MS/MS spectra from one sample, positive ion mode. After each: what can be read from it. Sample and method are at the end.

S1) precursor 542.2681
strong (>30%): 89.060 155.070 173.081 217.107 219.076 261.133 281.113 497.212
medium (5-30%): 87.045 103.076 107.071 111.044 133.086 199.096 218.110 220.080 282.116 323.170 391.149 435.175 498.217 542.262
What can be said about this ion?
Neutral losses: C2H7N to 497.212. Low-mass fragments fit 107.071 C4H11O3+, 89.060 C4H9O2+, 87.045 C4H7O2+. Possible markers: 89.060 (polyethylene glycol unit). Retention 224 s.

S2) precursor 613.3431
strong (>30%): 89.060 [C4H9O2+] 155.070 173.081
medium (5-30%): 83.050 [C5H7O+] 87.045 [C4H7O2+] 111.044 [C6H7O2+] 127.075 [C7H11O2+] 129.055 [C6H9O3+] 133.086 137.060 [C8H9O2+] 156.073 174.084 199.096 [C10H15O4+] 217.107 [C10H17O5+] 261.133 [C12H21O6+] 305.159 [C14H25O7+]
weak (<5%): 101.060 [C5H9O2+] 109.065 [C7H9O+] 113.060 181.086 218.110 262.136
Annotation?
Ion formula probably C28H53O14+. Confidence 0.90. Retention 218 s.

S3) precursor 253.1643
strong (>30%): 89.060 [C4H9O2+] 103.076 [C5H11O2+] 133.086
medium (5-30%): 104.079 147.101 [C7H15O3+] 253.164 [C11H25O6+ (precursor)]
weak (<5%): 90.063 134.089 177.112 [C8H17O4+ (C3H8O2 lost)] 209.138
What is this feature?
Likely 2,5,8,11,14-Pentaoxahexadecan-16-ol, COCCOCCOCCOCCOCCO or a close isomer (C11H24O6, [M+H]+). Confidence 0.84. Retention 210 s.
Possible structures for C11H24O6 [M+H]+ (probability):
- 2,5,8,11,14-Pentaoxahexadecan-16-ol, COCCOCCOCCOCCOCCO: 0.48
- other: 0.52

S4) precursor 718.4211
strong (>30%): 89.060 [C4H9O2+] 155.070 173.081
medium (5-30%): 83.050 [C5H7O+] 87.045 [C4H7O2+] 111.044 [C6H7O2+] 129.055 [C6H9O3+] 133.086 137.060 [C8H9O2+] 156.074 174.084 181.086 [C10H13O3+] 199.096 [C10H15O4+] 217.107 [C10H17O5+] 261.133 [C12H21O6+] 305.159 [C14H25O7+] 718.420 [C32H64NO16+ (precursor)]
weak (<5%): 101.060 [C5H9O2+] 109.065 [C7H9O+] 127.075 [C7H11O2+] 177.112 [C8H17O4+] 349.185 [C16H29O8+]
What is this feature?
Likely formula C32H60O16 ([M+NH4]+, ion C32H64NO16+). Confidence 0.85. Retention 225 s.

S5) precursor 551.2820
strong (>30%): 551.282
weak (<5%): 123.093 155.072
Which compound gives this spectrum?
The ion is C24H48KO11+. This ion alone may not settle the call. Retention 213 s.

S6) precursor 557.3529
strong (>30%): 87.045 [C4H7O2+] 103.076 [C5H11O2+]
medium (5-30%): 85.065 [C5H9O+] 89.060 [C4H9O2+] 104.079 117.091 [C6H13O2+] 129.091 [C7H13O2+] 133.086 147.101 [C7H15O3+] 173.117 [C9H17O3+]
weak (<5%): 148.105 177.112
What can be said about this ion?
Tentatively C=CCOCCOCCOCCOCCOCCOCCOCCOCCOCCOCCOCCOC (C26H52O12, [M+H]+). Class: Organooxygen compounds. Confidence 0.61. Retention 215 s.
Possible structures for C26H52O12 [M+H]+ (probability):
- C=CCOCCOCCOCCOCCOCCOCCOCCOCCOCCOCCOCCOC: 0.61
- COCCOCCOCCOCCOCCOCCOCCOCCOCCOCCOC1CCCCO1: 0.06
- C=COCCCOCCOCCOCCOCCOCCOCCOCCOCCOCCOCCOC: 0.03
- other: 0.30

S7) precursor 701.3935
strong (>30%): 89.060 [C4H9O2+] 155.070 173.081
medium (5-30%): 83.050 [C5H7O+] 87.045 [C4H7O2+] 111.044 [C6H7O2+] 129.055 [C6H9O3+] 133.086 137.060 [C8H9O2+] 156.074 199.096 [C10H15O4+] 217.107 [C10H17O5+] 261.133 [C12H21O6+] 305.159 [C14H25O7+]
weak (<5%): 101.060 [C5H9O2+] 109.065 [C7H9O+] 113.060 127.075 [C7H11O2+] 174.084 177.112 181.086 [C10H13O3+] 262.137
What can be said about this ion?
Ion formula probably C32H61O16+. Confidence 0.85. Retention 226 s.

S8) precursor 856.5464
strong (>30%): 103.076 [C5H11O2+] 147.101 [C7H15O3+]
medium (5-30%): 89.060 [C4H9O2+] 104.079 117.091 [C6H13O2+] 133.086 856.548 [C38H82NO19+ (precursor)]
weak (<5%): 87.044 148.107 161.117 177.114
Best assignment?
Tentatively COCCOCCOCCOCCOCCOCCOCCOCCOCCOCCOCCOCCOCCOCCOCCOCCOCCOCCOC (C38H78O19, [M+NH4]+). Class: Organooxygen compounds. Confidence 0.66. Retention 211 s.
Possible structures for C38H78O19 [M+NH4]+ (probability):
- COCCOCCOCCOCCOCCOCCOCCOCCOCCOCCOCCOCCOCCOCCOCCOCCOCCOCCOC: 0.66
- other: 0.34

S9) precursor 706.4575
strong (>30%): 87.045 [C4H7O2+] 89.060 [C4H9O2+] 103.076 [C5H11O2+]
medium (5-30%): 85.065 [C5H9O+] 104.079 117.091 [C6H13O2+] 129.091 [C7H13O2+] 133.086 147.101 [C7H15O3+] 173.117 [C9H17O3+] 177.112 [C8H17O4+] 706.457 [C32H68NO15+ (precursor)]
weak (<5%): 88.048 130.094 131.070 148.105 161.117
What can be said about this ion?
Ion formula probably C32H68NO15+. Confidence 0.78. Retention 223 s.
Possible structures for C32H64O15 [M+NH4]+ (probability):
- C=CCOCCOCCOCCOCCOCCOCCOCCOCCOCCOCCOCCOCCOCCOCCOC: 0.30
- COCCOCCOCCOCCOCCOCCOCCOCCOCCOCCOCCOCCOCCOC1CCCCO1 (in silico): 0.03
- C=C(C)OCCOCCOCCOCCOCCOCCOCCOCCOCCOCCOCCOCCOCCOCCOC (in silico): 0.03
- other: 0.64

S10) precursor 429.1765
strong (>30%): 107.071 [C4H11O3+] 149.071 [C8H9N2O+] 193.097 [C10H13N2O2+] 219.076 [C11H11N2O3+]
medium (5-30%): 89.060 103.076 [C5H11O2+] 133.086 150.074 175.050 [C9H7N2O2+] 194.100 220.080 255.134 [C12H19N2O4+] 281.113 [C13H17N2O5+] 323.113 [C17H15N4O3+] 324.116 429.176 [C21H25N4O6+ (precursor)]
weak (<5%): 121.076 123.092 147.055 147.102 193.061 [C9H9N2O3+] 367.139 [C19H19N4O4+ (C2H6O2 lost)]
Identity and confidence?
Ion formula probably C21H25N4O6+. Confidence 0.56. Retention 216 s.
Possible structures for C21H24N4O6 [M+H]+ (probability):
- Cc1ccc(NC(=O)Nc2ccc(C)c(NC(=O)OCCOCCO)c2)cc1N=C=O (in silico): 0.14
- other: 0.86

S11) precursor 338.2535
strong (>30%): 103.076 [C5H11O2+] 147.102 [C7H15O3+]
medium (5-30%): 87.045 [C4H7O2+] 89.060 [C4H9O2+] 104.079 129.092 [C7H13O2+] 149.071 338.253 [C16H36NO6+ (precursor)]
weak (<5%): 87.081 [C5H11O+] 131.108 132.057 133.087 148.107
What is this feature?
Ion formula probably C16H36NO6+. Confidence 0.57. Retention 215 s.

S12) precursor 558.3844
strong (>30%): 87.045 [C4H7O2+] 89.060 [C4H9O2+] 103.076 [C5H11O2+] 129.091 [C7H13O2+] 147.101 [C7H15O3+] 558.384 [C26H56NO11+ (precursor)]
medium (5-30%): 85.065 [C5H9O+] 104.079 117.091 [C6H13O2+] 133.086 155.070 173.117 [C9H17O3+] 177.112 [C8H17O4+]
weak (<5%): 86.069 88.048 90.064 130.094 131.070 148.105 173.081 187.096 217.107
What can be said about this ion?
Likely formula C26H52O11 ([M+NH4]+, ion C26H56NO11+). Confidence 0.83. Retention 212 s.
Possible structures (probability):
- COCCOCCOCCOCCOCCOCCOCCOCCOCCCCC(=O)OC(C)(C)C as [M+NH4]+ (in silico): 0.08
- CCCNCCOCCOCCOCCOCCOCCOCCOCCOCCOCCOCCOC as [M+H]+: 0.07
- COCCOCCOCCOCCOCCOCCOCCOCCOC(C)C(=O)OC(C)CC(C)C as [M+NH4]+: 0.03
- other: 0.82

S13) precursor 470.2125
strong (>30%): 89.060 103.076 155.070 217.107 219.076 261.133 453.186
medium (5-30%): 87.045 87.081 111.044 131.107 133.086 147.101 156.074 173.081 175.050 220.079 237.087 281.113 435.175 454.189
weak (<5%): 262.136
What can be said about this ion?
Ranked ion formulas (unconfirmed): C21H32N3O9+ (score 0.74, explains 92%); C25H32N3O4S+ (score 0.11, explains 97%). If C21H32N3O9+: fragment formulas: 453.186 C21H29N2O9+, 435.175 C21H27N2O8+, 281.113 C13H17N2O5+, 261.133 C12H21O6+, 237.087 C11H13N2O4+, 219.076 C11H11N2O3+, 217.107 C10H17O5+, 175.050 C9H7N2O2+, 147.101 C7H15O3+, 131.107 C7H15O2+, 111.044 C6H7O2+, 103.076 C5H11O2+, 89.060 C4H9O2+, 87.081 C5H11O+, 87.045 C4H7O2+. Neutral losses: NH3 to 453.186. Retention 219 s.

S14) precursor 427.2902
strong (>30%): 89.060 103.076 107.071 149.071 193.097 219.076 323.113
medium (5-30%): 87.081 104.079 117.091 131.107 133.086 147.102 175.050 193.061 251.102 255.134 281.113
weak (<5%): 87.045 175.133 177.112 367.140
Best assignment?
Ion formula probably C20H43O9+. Much of the strong signal is not assigned to this ion. Retention 214 s.

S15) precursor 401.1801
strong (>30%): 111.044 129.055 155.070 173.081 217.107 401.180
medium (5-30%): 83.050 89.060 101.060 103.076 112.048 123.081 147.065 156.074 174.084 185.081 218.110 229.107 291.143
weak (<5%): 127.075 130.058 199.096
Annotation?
Reads as magnesium adduct ion (MgC13H33N2O8S+). Confidence 0.63. Retention 212 s.

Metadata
Organism: Homo sapiens
Acquired on: Q Exactive
Preparation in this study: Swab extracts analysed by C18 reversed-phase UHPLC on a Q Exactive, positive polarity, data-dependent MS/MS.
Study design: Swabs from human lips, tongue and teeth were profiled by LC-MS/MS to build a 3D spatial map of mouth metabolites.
Material: mouth swab
Method: C18 RP-UHPLC, Q Exactive, positive mode
Project: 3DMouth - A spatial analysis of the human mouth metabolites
